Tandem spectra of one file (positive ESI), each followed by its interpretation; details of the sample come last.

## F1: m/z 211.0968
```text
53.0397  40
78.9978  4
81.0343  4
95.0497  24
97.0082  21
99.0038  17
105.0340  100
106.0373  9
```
C11H15O4+; most likely C11H14O4 as [M+H]+. No structure assigned. Observed at 318 s.
Candidates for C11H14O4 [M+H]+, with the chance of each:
2-(2-Hydroxyethoxy)ethyl benzoate, O=C(OCCOCCO)c1ccccc1 (10%)
dimethyl non-2-en-4-ynedioate, COC(=O)C=CC#CCCCC(=O)OC (3%)
something else (87%)
Peak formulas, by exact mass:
m/z 105.0340 C7H5O+
m/z 95.0497 C6H7O+
m/z 81.0343 C5H5O+
m/z 53.0397 C4H5+

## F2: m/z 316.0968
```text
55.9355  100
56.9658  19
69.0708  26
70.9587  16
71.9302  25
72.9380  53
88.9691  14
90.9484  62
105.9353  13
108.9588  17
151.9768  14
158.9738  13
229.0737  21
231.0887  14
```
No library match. Formula: undetermined. By mass alone: 69.0708 C5H9+. Observed at 322 s.

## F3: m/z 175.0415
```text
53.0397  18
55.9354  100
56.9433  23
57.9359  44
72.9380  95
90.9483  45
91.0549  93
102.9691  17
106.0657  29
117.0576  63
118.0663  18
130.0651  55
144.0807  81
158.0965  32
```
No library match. Formula: undetermined. Observed at 308 s.

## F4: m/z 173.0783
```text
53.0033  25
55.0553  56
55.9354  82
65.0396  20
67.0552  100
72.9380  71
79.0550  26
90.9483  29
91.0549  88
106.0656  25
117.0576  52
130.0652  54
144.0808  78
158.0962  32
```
Best ion formula, uncertain: C6H14NaO4+. Some main peaks are unassigned, so the spectrum may be mixed. Observed at 316 s.

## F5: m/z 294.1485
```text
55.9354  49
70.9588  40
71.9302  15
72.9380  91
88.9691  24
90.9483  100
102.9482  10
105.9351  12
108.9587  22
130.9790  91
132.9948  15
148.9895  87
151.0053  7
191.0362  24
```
Likely iron adduct ion: FeC13H29NONa+. Observed at 312 s.

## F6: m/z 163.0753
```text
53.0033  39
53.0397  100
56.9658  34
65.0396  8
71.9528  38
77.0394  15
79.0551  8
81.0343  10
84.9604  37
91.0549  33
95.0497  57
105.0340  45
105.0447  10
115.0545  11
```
C10H11O2+; most likely C10H10O2 as [M+H]+. No structure assigned. Observed at 318 s.
Candidates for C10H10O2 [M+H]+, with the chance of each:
Allyl benzoate, C=CCOC(=O)c1ccccc1 (8%)
2-(oxiran-2-yl)-1-phenylethanone, O=C(CC1CO1)c1ccccc1 (6%)
something else (86%)
Peak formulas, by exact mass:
m/z 115.0545 C9H7+
m/z 105.0340 C7H5O+
m/z 95.0497 C6H7O+
m/z 91.0549 C7H7+
m/z 81.0343 C5H5O+
m/z 79.0551 C6H7+
m/z 77.0394 C6H5+
m/z 65.0396 C5H5+
m/z 53.0397 C4H5+
m/z 53.0033 C3HO+

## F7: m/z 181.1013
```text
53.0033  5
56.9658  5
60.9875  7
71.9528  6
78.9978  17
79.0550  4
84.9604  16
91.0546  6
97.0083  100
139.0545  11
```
Likely calcium adduct ion: CaC8H17N2+. Observed at 311 s.

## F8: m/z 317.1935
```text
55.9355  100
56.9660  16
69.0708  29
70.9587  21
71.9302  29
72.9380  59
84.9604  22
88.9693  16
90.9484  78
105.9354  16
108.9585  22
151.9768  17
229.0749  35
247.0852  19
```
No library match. Formula: undetermined. By mass alone: 69.0708 C5H9+. Observed at 321 s.

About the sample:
Source: Desmonostoc muscorum
Acquired on: Q Exactive Focus
Preparation in this study: SPE fractionation with n-hexane, ethyl acetate and methanol; analysed on a Q Exactive Focus.
This injection: material: cyanobacterial biomass extract; method: Q Exactive Focus; strain: LEGE 12446
Data set: Desmonostoc muscorum LEGE 12446
